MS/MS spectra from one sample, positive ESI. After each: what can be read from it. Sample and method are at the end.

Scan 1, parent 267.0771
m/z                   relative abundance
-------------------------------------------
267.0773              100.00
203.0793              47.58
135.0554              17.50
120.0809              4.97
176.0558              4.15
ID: Best ion formula, uncertain: C10H16N2NaO3S+. This scan alone may not settle the call. Eluted at 0.5 min.
Annotated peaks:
- 120.0809 C8H10N+ loss of C2H6NNaO3S
- 135.0554 C7H7N2O+ loss of C3H9NaO2S
- 203.0793 C9H12N2NaO2+ loss of CH4OS
- 267.0773 C10H16N2NaO3S+ (precursor)
Chance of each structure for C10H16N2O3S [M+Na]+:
- Cyclo(L-Pro-OMet), C[S+]([O-])CCC1NC(=O)C2CCCN2C1=O, p=28%
- none of these, p=72%

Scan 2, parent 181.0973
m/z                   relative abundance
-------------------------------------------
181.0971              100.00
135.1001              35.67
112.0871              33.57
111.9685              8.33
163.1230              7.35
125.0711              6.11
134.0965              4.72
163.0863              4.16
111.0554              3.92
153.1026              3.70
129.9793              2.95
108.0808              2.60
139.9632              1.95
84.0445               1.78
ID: Best ion formula, uncertain: C9H13N2O2+. Eluted at 0.6 min.

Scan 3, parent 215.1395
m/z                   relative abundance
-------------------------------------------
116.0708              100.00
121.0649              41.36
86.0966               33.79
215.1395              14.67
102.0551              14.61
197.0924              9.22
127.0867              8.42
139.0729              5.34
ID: Ion C10H19N2O3+, likely [M+H]+ of C10H18N2O3; structure open. Eluted at 0.6 min.
Annotated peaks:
- 86.0966 C5H12N+ loss of C5H7NO3
- 102.0551 C4H8NO2+ loss of C6H11NO
- 116.0708 C5H10NO2+ loss of C5H9NO
- 121.0649 C8H9O+ loss of C2H10N2O2
- 127.0867 C6H11N2O+ loss of C4H8O2
- 215.1395 C10H19N2O3+ (precursor)

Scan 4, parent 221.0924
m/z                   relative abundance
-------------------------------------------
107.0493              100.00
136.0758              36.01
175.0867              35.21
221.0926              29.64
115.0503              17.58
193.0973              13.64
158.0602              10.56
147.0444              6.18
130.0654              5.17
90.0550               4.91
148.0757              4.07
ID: [M+H]+ of C11H12N2O3; a weak lead is O=C1CNC(=O)C(Cc2ccc(O)cc2)N1 or something close to it. Eluted at 0.6 min.
Annotated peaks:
- 90.0550 C3H8NO2+ loss of C8H5NO
- 107.0493 C7H7O+ loss of C4H6N2O2
- 115.0503 C4H7N2O2+ loss of C7H6O
- 130.0654 C9H8N+ loss of C2H5NO3
- 136.0758 C8H10NO+ loss of C3H3NO2
- 147.0444 C9H7O2+ loss of C2H6N2O
- 148.0757 C9H10NO+ loss of C2H3NO2
- 158.0602 C10H8NO+ loss of CH5NO2
- 175.0867 C10H11N2O+ loss of CH2O2
- 193.0973 C10H13N2O2+ loss of CO
- 221.0926 C11H13N2O3+ (precursor)
Chance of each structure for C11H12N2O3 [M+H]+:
- O=C1CNC(=O)C(Cc2ccc(O)cc2)N1, p=69%
- 5-[(4-hydroxyphenyl)methyl]-1,3-diazinane-2,4-dione, O=C1NCC(Cc2ccc(O)cc2)C(=O)N1, p=3%
- none of these, p=28%

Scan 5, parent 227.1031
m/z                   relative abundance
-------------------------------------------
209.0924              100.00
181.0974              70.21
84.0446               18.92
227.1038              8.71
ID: [M+H]+ of C10H14N2O4; a weak lead is PyroGlu-Pro, O=C1CCC(C(=O)N2CCCC2C(=O)O)N1 or something close to it. Eluted at 0.6 min.
Annotated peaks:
- 84.0446 C4H6NO+ loss of C6H9NO3
- 181.0974 C9H13N2O2+ loss of CH2O2
- 209.0924 C10H13N2O3+ loss of H2O
- 227.1038 C10H15N2O4+ (precursor)
Chance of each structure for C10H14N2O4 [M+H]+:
- PyroGlu-Pro, O=C1CCC(C(=O)N2CCCC2C(=O)O)N1, p=50%
- CC1=NC(C(=O)N2CCCC2C(=O)O)CO1, p=5%
- Cyclo(Pro-Glu), O=C(O)CCC1NC(=O)C2CCCN2C1=O, p=3%
- none of these, p=42%

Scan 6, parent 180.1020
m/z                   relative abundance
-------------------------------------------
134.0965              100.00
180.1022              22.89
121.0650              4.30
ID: [M+H]+ of C10H13NO2; a weak lead is N-Methylphenylalanine, CNC(Cc1ccccc1)C(=O)O or something close to it. Eluted at 0.6 min.
Annotated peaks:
- 121.0650 C8H9O+ loss of C2H5NO
- 134.0965 C9H12N+ loss of CH2O2
- 180.1022 C10H14NO2+ (precursor)
Chance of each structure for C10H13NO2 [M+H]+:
- N-Methylphenylalanine, CNC(Cc1ccccc1)C(=O)O, p=31%
- none of these, p=69%

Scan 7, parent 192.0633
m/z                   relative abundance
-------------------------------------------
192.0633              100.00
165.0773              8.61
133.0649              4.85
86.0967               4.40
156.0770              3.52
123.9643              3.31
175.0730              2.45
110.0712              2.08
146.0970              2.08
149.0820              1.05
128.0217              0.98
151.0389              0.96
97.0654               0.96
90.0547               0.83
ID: Ion formula C8H11NNaO3+; adduct and structure open. Another ion of the same compound would help confirm this. Eluted at 0.6 min.

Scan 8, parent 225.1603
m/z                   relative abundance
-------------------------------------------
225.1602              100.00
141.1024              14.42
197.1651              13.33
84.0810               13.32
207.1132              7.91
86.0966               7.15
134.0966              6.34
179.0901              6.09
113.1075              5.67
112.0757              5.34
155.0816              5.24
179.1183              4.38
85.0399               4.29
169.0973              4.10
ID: Ion C12H21N2O2+, likely [M+H]+ of C12H20N2O2; structure open. Eluted at 0.6 min.
Annotated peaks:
- 84.0810 C5H10N+ loss of C7H11NO2
- 85.0399 C3H5N2O+ loss of C9H16O
- 86.0966 C5H12N+ loss of C7H9NO2
- 112.0757 C6H10NO+ loss of C6H11NO
- 113.1075 C6H13N2+ loss of C6H8O2
- 134.0966 C9H12N+ loss of C3H9NO2
- 141.1024 C7H13N2O+ loss of C5H8O
- 155.0816 C7H11N2O2+ loss of C5H10
- 169.0973 C8H13N2O2+ loss of C4H8
- 179.1183 C10H15N2O+ loss of C2H6O
- 197.1651 C11H21N2O+ loss of CO
- 225.1602 C12H21N2O2+ (precursor)

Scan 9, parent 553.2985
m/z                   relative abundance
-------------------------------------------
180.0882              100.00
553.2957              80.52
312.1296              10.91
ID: Not annotated. Eluted at 0.7 min.

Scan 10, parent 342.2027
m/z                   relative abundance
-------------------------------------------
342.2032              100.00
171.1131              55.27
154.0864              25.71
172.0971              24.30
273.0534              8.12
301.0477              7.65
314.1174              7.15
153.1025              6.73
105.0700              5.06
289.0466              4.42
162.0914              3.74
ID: Best ion formula, uncertain: C16H28N3O5+. Eluted at 0.7 min.
Annotated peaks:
- 105.0700 C8H9+
- 153.1025 C8H13N2O+ loss of C8H15NO4
- 154.0864 C8H12NO2+ loss of C8H16N2O3
- 162.0914 C10H12NO+ loss of C6H16N2O4
- 171.1131 C8H15N2O2+ loss of C8H13NO3
- 172.0971 C8H14NO3+ loss of C8H14N2O2
- 342.2032 C16H28N3O5+ (precursor)

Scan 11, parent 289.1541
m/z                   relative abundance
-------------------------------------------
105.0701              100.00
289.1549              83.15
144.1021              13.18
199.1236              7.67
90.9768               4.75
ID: Candidate ion formulas, none certain: C16H21N2O3+, score 0.65. If right, neutral C16H20N2O3, [M+H]+. Assuming C16H21N2O3+: fragments: 199.1236 C13H15N2+, 144.1021 C7H14NO2+, 105.0701 C8H9+. Eluted at 0.8 min.

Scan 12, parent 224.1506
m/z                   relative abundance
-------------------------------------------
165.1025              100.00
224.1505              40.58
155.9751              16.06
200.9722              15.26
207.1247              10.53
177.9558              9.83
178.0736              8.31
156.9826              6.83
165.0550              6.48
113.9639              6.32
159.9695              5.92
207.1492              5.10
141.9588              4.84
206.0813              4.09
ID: Likely inorganic or metal-containing ion. This scan alone may not settle the call. Eluted at 0.9 min.

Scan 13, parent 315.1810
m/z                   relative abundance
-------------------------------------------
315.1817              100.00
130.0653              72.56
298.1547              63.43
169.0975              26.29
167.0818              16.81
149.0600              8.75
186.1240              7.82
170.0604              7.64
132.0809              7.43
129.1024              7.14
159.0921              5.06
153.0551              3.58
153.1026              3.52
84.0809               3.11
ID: Ion C17H23N4O2+, likely [M+H]+ of C17H22N4O2; structure open. Eluted at 0.9 min.
Annotated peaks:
- 84.0809 C5H10N+
- 129.1024 C6H13N2O+ loss of C11H10N2O
- 130.0653 C9H8N+ loss of C8H15N3O2
- 132.0809 C9H10N+ loss of C8H13N3O2
- 149.0600 C9H9O2+ loss of C8H14N4
- 153.1026 C8H13N2O+ loss of C9H10N2O
- 159.0921 C10H11N2+ loss of C7H12N2O2
- 167.0818 C8H11N2O2+ loss of C9H12N2
- 169.0975 C8H13N2O2+ loss of C9H10N2
- 170.0604 C11H8NO+ loss of C6H15N3O
- 186.1240 C8H16N3O2+ loss of C9H7N
- 298.1547 C17H20N3O2+ loss of NH3
- 315.1817 C17H23N4O2+ (precursor)

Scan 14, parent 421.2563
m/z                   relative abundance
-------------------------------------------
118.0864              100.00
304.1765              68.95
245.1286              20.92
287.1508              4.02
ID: Small ions: 118.0864 C5H12NO2+. Eluted at 1.0 min.

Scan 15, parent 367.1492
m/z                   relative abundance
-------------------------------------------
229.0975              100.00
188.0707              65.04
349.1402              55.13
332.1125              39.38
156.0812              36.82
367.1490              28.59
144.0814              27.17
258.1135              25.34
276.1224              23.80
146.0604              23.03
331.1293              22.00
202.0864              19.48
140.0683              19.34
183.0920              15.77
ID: [M+H]+ of C17H22N2O7; probably 1-beta-D-Glucopyranosyl-L-tryptophan, NC(Cc1cn(C2OC(CO)C(O)C(O)C2O)c2ccccc12)C(=O)O or a near isomer. Eluted at 1.1 min.
Annotated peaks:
- 144.0814 C10H10N+
- 146.0604 C9H8NO+
- 156.0812 C11H10N+
- 183.0920 C12H11N2+ loss of C5H12O7
- 188.0707 C11H10NO2+ loss of C6H13NO5
- 202.0864 C12H12NO2+ loss of C5H11NO5
- 229.0975 C13H13N2O2+ loss of C4H10O5
- 258.1135 C15H16NO3+ loss of C2H7NO4
- 276.1224 C15H18NO4+ loss of C2H5NO3
- 331.1293 C17H19N2O5+ loss of 2 H2O
- 332.1125 C17H18NO6+ loss of H2O + NH3
- 349.1402 C17H21N2O6+ loss of H2O
- 367.1490 C17H23N2O7+ (precursor)
Chance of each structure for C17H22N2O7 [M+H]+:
- Tryptophan 2-C-mannoside, NC(Cc1c(C2OC(CO)C(O)C(O)C2O)[nH]c2ccccc12)C(=O)O, p=30%
- 1-beta-D-Glucopyranosyl-L-tryptophan, NC(Cc1cn(C2OC(CO)C(O)C(O)C2O)c2ccccc12)C(=O)O, p=22%
- O=C(O)C1Cc2c([nH]c3ccccc23)C(C(O)C(O)C(O)C(O)CO)N1, p=3%
- none of these, p=45%

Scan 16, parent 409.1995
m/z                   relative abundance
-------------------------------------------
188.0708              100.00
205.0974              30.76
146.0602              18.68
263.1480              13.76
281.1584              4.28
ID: Candidate ion formulas, none certain: C17H33N2O7S+, score 0.16. Eluted at 1.1 min.

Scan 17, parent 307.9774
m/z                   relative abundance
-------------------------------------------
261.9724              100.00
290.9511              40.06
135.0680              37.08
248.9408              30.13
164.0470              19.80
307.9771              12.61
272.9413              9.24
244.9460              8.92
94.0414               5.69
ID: Likely metal adduct ion. Eluted at 1.1 min.

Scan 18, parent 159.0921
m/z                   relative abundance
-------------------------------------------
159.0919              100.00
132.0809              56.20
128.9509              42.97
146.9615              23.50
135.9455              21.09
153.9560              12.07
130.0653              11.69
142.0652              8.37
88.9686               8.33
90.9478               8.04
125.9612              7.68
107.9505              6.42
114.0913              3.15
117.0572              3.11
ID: Ion formula C10H11N2+; adduct and structure open. Eluted at 1.1 min.

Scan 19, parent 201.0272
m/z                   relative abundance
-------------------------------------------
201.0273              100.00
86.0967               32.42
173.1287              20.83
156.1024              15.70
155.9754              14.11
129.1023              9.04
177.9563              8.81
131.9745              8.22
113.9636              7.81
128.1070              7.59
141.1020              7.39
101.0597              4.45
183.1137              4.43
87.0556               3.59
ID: Small ions: 87.0556 C3H7N2O+. Eluted at 1.2 min.

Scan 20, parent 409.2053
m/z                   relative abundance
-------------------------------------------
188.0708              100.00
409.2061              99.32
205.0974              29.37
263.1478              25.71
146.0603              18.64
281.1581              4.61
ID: Ion C17H30N4NaO6+, likely [M+Na]+ of C17H30N4O6; structure open. Another ion of the same compound would help confirm this. Eluted at 1.2 min.
Annotated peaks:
- 146.0603 C9H8NO+
- 188.0708 C11H10NO2+
- 205.0974 C11H13N2O2+
- 263.1478 C11H20N4NaO2+ loss of C6H10O4
- 281.1581 C11H22N4NaO3+ loss of C6H8O3
- 409.2061 C17H30N4NaO6+ (precursor)

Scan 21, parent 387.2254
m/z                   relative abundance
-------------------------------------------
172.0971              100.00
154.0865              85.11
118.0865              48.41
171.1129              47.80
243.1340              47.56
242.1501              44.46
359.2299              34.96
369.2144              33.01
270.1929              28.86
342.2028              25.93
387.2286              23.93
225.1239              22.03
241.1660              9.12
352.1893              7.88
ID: Ion C17H31N4O6+, likely [M+H]+ of C17H30N4O6; structure open. Eluted at 1.2 min.
Annotated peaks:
- 118.0865 C5H12NO2+
- 154.0865 C8H12NO2+
- 171.1129 C8H15N2O2+
- 172.0971 C8H14NO3+
- 225.1239 C11H17N2O3+ loss of C6H14N2O3
- 241.1660 C11H21N4O2+ loss of C6H10O4
- 242.1501 C11H20N3O3+ loss of C6H11NO3
- 243.1340 C11H19N2O4+ loss of C6H12N2O2
- 342.2028 C16H28N3O5+ loss of CH3NO
- 359.2299 C16H31N4O5+ loss of CO
- 369.2144 C17H29N4O5+ loss of H2O
- 387.2286 C17H31N4O6+ (precursor)

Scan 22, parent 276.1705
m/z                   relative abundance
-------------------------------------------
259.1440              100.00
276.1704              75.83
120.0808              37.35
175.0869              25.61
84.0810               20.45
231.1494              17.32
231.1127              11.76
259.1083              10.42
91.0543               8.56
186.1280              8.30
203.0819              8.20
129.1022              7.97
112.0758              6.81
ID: [M+H]+ of C15H21N3O2; a weak lead is 3-(4-aminobutyl)-6-benzylpiperazine-2,5-dione, NCCCCC1NC(=O)C(Cc2ccccc2)NC1=O or something close to it. Eluted at 1.2 min.
Annotated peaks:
- 84.0810 C5H10N+ loss of C10H12N2O2
- 91.0543 C7H7+ loss of C8H15N3O2
- 112.0758 C6H10NO+ loss of C9H12N2O
- 120.0808 C8H10N+ loss of C7H12N2O2
- 129.1022 C6H13N2O+ loss of C9H9NO
- 175.0869 C10H11N2O+ loss of C5H11NO
- 186.1280 C13H16N+ loss of C2H6N2O2
- 203.0819 C11H11N2O2+ loss of C4H11N
- 231.1127 C13H15N2O2+ loss of C2H7N
- 231.1494 C14H19N2O+ loss of CH3NO
- 259.1440 C15H19N2O2+ loss of NH3
- 276.1704 C15H22N3O2+ (precursor)
Chance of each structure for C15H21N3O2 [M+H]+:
- 3-(4-aminobutyl)-6-benzylpiperazine-2,5-dione, NCCCCC1NC(=O)C(Cc2ccccc2)NC1=O, p=53%
- none of these, p=47%

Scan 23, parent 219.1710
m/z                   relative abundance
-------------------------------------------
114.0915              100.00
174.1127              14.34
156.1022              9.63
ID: Ion C10H23N2O3+, likely [M+H]+ of C10H22N2O3; structure open. Eluted at 1.3 min.
Annotated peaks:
- 114.0915 C6H12NO+ loss of C4H11NO2
- 156.1022 C8H14NO2+ loss of C2H9NO
- 174.1127 C8H16NO3+ loss of C2H7N
Chance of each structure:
- 6-(butanoylamino)hexanoic acid, CCCC(=O)NCCCCCC(=O)O as [M+NH4]+, p=7%
- 1,4,10-trioxa-7,13-diazacyclopentadecane, C1COCCNCCOCCOCCN1 as [M+H]+, p=4%
- 6-(2-methylpropanoylamino)hexanoic acid, CC(C)C(=O)NCCCCCC(=O)O as [M+NH4]+, p=4%
- none of these, p=85%

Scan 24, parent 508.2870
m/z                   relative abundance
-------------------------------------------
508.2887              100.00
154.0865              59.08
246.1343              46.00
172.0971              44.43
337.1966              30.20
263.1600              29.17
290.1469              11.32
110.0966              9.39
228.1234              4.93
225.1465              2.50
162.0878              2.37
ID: Small ions: 172.0971 C8H14NO3+, 154.0865 C8H12NO2+, 110.0966 C7H12N+. Candidate ion formulas, none certain: C22H42N3O10+, score 0.40. Eluted at 1.3 min.

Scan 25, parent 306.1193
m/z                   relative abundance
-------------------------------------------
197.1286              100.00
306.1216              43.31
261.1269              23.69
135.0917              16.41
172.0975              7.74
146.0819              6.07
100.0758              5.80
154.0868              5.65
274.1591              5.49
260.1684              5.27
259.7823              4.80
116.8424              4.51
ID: Small ions: 172.0975 C8H14NO3+, 154.0868 C8H12NO2+, 146.0819 C6H12NO3+, 135.0917 C8H11N2+, 100.0758 C5H10NO+. Eluted at 1.3 min.

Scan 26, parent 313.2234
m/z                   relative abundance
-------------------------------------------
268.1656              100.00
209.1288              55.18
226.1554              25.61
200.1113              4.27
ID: Neutral losses: C2H7N to 268.1656. Candidate ion formulas, none certain: C15H29N4O3+, score 0.70. If right, neutral C15H28N4O3, [M+H]+. Assuming C15H29N4O3+: assigned ions: 268.1656 C13H22N3O3+, 226.1554 C11H20N3O2+, 209.1288 C11H17N2O2+. Eluted at 1.4 min.

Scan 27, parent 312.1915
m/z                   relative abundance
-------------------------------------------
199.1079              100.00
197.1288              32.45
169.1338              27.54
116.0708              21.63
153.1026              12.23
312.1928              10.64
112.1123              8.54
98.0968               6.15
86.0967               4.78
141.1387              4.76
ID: Ion C15H26N3O4+, likely [M+H]+ of C15H25N3O4; structure open. Likely class: Carboxylic acids and derivatives. Eluted at 1.4 min.
Annotated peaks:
- 86.0967 C5H12N+
- 98.0968 C6H12N+
- 112.1123 C7H14N+
- 116.0708 C5H10NO2+ loss of C10H16N2O2
- 141.1387 C8H17N2+ loss of C7H9NO4
- 153.1026 C8H13N2O+ loss of C7H13NO3
- 169.1338 C9H17N2O+ loss of C6H9NO3
- 197.1288 C10H17N2O2+ loss of C5H9NO2
- 199.1079 C9H15N2O3+ loss of C6H11NO
- 312.1928 C15H26N3O4+ (precursor)
Chance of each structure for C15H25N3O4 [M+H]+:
- CC(C)CC1NC(C)N(CC(=O)N2CCCC2C(=O)O)C1=O (in silico), p=14%
- CC=C(NC(=O)C(N)CC(C)C)C(=O)N1CCCC1C(=O)O (in silico), p=3%
- none of these, p=83%

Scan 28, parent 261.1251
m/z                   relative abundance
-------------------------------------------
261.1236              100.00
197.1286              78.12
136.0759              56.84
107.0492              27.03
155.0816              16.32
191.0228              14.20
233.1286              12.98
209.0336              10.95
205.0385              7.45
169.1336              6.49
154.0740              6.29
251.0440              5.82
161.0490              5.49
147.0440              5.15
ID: Ion formula C14H17N2O3+; adduct and structure open. Likely class: Carboxylic acids and derivatives. Eluted at 1.4 min.
Annotated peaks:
- 107.0492 C7H7O+ loss of C7H10N2O2
- 136.0759 C8H10NO+ loss of C6H7NO2
- 147.0440 C9H7O2+ loss of C5H10N2O
- 155.0816 C7H11N2O2+ loss of C7H6O
- 233.1286 C13H17N2O2+ loss of CO
- 261.1236 C14H17N2O3+ (precursor)

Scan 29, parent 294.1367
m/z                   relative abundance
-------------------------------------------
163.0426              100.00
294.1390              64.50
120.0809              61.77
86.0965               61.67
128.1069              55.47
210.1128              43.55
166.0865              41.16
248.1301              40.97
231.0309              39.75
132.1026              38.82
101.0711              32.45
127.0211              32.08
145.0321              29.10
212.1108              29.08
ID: Neutral losses: CH2O2 to 248.1301. Candidate ion formulas, none certain: C12H24NO5S+, score 0.82. If right, neutral C12H23NO5S, [M+H]+. Assuming C12H24NO5S+: assigned ions: 212.1108 C11H18NOS+, 210.1128 C11H16NO3+, 166.0865 C9H12NO2+, 163.0426 C6H11O3S+, 145.0321 C6H9O2S+, 132.1026 C6H14NO2+, 128.1069 C7H14NO+, 127.0211 C6H7OS+, 120.0809 C8H10N+, 86.0965 C5H12N+. Eluted at 1.4 min.

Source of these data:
Species: Amycolatopsis
Instrument: Q-Exactive
Preparation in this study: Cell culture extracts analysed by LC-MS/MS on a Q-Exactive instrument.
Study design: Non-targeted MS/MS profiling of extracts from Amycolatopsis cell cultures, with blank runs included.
This injection: material: cell culture extract; method: Q-Exactive LC-MS/MS
Dataset: Amycolatopsis Extracts
